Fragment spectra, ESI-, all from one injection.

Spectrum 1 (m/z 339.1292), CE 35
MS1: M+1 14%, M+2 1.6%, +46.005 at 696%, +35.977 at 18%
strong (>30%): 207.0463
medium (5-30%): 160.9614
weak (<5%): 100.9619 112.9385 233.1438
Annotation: The ion is C13H23O10-. A better scan would help confirm this. Much of the strong signal is not assigned to this ion. Retention time: 1228 s.

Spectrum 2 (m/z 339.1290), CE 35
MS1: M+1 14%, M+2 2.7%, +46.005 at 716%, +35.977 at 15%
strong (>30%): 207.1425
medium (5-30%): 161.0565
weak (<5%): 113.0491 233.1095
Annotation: The ion is C13H23O10-. A better scan would help confirm this. Much of the strong signal is not assigned to this ion. Retention time: 1230 s.

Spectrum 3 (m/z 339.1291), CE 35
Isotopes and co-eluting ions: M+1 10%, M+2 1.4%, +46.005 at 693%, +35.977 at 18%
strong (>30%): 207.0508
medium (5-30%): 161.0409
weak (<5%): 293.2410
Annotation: Likely formula C13H24O10 ([M-H]-, ion C13H23O10-). Class: Organooxygen compounds. A better scan would help confirm this. Retention time: 1232 s.

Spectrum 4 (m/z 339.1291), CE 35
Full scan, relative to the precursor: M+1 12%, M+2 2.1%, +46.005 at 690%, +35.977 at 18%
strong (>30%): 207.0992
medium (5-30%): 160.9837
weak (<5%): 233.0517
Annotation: The ion is C13H23O10-. A better scan would help confirm this. Much of the strong signal is not assigned to this ion. Retention time: 1234 s.

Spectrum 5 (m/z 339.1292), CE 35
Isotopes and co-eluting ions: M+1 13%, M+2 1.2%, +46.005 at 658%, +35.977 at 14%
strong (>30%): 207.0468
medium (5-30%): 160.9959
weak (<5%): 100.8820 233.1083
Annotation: Tentative composition C13H23O10-. A better scan would help confirm this. Much of the strong signal is not assigned to this ion. Retention time: 1236 s.

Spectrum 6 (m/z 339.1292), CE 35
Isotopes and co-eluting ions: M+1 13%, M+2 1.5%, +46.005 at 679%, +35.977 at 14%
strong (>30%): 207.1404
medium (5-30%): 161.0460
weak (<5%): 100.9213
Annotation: The ion is C13H23O10-. A better scan would help confirm this. Much of the strong signal is not assigned to this ion. Retention time: 1238 s.

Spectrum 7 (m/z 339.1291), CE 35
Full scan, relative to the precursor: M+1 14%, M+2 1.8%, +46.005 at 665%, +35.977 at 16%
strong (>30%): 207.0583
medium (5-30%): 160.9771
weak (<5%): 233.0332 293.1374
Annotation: The ion is C13H23O10-. A better scan would help confirm this. Much of the strong signal is not assigned to this ion. Retention time: 1240 s.

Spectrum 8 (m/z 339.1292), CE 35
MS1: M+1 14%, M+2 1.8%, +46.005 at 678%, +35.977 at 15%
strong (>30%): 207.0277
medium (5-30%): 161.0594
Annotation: The ion is C13H23O10-. A better scan would help confirm this. Much of the strong signal is not assigned to this ion. Retention time: 1242 s.

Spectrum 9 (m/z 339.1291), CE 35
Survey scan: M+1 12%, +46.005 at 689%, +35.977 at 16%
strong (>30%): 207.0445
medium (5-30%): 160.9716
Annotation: Tentative composition C13H23O10-. A better scan would help confirm this. Much of the strong signal is not assigned to this ion. Retention time: 1244 s.

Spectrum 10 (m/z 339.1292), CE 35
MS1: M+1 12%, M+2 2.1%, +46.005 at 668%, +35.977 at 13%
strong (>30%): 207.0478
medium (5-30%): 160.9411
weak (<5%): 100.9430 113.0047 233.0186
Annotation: Tentative composition C13H23O10-. A better scan would help confirm this. Much of the strong signal is not assigned to this ion. Retention time: 1245 s.

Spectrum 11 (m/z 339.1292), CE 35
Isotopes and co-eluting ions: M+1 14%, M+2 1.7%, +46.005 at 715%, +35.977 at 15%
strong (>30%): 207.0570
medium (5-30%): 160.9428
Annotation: Tentative composition C13H23O10-. A better scan would help confirm this. Much of the strong signal is not assigned to this ion. Retention time: 1247 s.

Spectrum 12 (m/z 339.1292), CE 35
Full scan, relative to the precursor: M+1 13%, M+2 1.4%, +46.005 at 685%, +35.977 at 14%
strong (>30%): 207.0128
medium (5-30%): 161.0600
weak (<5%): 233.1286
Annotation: Tentative composition C13H23O10-. A better scan would help confirm this. Retention time: 1249 s.

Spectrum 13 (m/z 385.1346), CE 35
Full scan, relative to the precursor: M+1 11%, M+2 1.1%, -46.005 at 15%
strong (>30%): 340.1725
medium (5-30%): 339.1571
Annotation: Tentative composition C14H25O12-. Another ion of the same compound would help confirm this. Much of the strong signal is not assigned to this ion. Retention time: 1249 s.

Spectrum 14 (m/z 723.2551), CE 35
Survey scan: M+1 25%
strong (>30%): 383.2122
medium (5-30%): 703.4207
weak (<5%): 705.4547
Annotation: Tentative formulas, best first: C40H39N2O11-, score 0.19. Retention time: 1250 s.

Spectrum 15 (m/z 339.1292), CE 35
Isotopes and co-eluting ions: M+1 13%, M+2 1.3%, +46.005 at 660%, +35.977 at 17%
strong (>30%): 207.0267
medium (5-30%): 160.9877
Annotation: Tentative composition C13H23O10-. A better scan would help confirm this. Much of the strong signal is not assigned to this ion. Retention time: 1251 s.

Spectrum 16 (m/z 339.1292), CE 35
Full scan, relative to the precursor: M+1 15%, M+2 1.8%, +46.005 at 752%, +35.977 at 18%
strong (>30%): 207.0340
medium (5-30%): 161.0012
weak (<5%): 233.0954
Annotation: Tentative composition C13H23O10-. A better scan would help confirm this. Retention time: 1253 s.

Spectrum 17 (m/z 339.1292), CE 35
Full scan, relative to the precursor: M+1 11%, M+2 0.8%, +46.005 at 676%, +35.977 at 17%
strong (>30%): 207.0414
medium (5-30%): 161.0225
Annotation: Tentative composition C13H23O10-. A better scan would help confirm this. Much of the strong signal is not assigned to this ion. Retention time: 1255 s.

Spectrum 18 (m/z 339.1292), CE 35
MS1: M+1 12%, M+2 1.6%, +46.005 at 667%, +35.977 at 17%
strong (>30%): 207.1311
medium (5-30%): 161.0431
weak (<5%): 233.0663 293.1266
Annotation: Tentative composition C13H23O10-. A better scan would help confirm this. Much of the strong signal is not assigned to this ion. Retention time: 1256 s.

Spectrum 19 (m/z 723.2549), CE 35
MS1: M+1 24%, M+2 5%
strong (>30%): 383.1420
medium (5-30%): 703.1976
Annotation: Tentative formulas, best first: C40H39N2O11-, score 0.12. Retention time: 1257 s.

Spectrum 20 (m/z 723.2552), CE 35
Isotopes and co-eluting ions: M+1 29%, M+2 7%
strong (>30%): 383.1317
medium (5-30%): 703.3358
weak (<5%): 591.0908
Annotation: Tentative formulas, best first: C40H39N2O11-, score 0.18. Retention time: 1264 s.

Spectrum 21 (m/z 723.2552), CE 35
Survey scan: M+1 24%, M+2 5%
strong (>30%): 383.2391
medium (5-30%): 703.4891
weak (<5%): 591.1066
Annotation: Tentative formulas, best first: C40H39N2O11-, score 0.19. Retention time: 1266 s.

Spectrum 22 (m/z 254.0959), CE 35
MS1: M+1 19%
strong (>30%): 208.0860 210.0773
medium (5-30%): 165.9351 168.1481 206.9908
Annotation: Tentative composition C9H17O8-. What was isolated is the M+1 isotope of that ion. Retention time: 1271 s.

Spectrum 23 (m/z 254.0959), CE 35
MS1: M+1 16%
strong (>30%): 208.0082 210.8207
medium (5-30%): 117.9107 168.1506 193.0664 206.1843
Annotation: Tentative composition C9H17O8-. What was isolated is the M+1 isotope of that ion. Retention time: 1272 s.

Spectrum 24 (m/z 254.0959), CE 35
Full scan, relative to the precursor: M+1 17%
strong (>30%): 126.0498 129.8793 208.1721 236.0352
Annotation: Tentative composition C9H17O8-. What was isolated is the M+1 isotope of that ion. Retention time: 1274 s.

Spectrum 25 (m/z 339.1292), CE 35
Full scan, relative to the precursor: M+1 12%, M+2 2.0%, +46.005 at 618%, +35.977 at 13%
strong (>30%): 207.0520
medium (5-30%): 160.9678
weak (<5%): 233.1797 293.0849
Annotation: Likely formula C13H24O10 ([M-H]-, ion C13H23O10-). A better scan would help confirm this. Retention time: 1275 s.

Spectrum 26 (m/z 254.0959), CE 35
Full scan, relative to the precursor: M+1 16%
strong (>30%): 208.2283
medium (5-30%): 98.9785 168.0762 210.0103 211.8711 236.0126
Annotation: Tentative composition C9H17O8-. What was isolated is the M+1 isotope of that ion. Retention time: 1275 s.

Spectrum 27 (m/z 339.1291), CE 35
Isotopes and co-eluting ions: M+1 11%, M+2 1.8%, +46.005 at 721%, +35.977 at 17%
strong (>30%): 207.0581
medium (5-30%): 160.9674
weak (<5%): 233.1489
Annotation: The ion is C13H23O10-. A better scan would help confirm this. Much of the strong signal is not assigned to this ion. Retention time: 1277 s.

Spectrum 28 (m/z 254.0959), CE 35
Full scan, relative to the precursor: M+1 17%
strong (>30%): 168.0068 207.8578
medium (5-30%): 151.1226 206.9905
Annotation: Tentative composition C9H17O8-. What was isolated is the M+1 isotope of that ion. Retention time: 1277 s.

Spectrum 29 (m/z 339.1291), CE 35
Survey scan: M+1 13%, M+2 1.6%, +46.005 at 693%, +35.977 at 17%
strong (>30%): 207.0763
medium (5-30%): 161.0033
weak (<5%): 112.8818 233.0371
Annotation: The ion is C13H23O10-. A better scan would help confirm this. Much of the strong signal is not assigned to this ion. Retention time: 1278 s.

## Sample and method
Listed for the study as a whole: Petroselinum crispum, blank sample
Acquired on: LTQ-FT (Thermo Fisher Scientific)
Sample: cultivar: Paramount; tissue: shoot; organism: Petroselinum crispum; treatment: cultivation shelf grown
Dataset: LC-MS analysis of parsley
Repository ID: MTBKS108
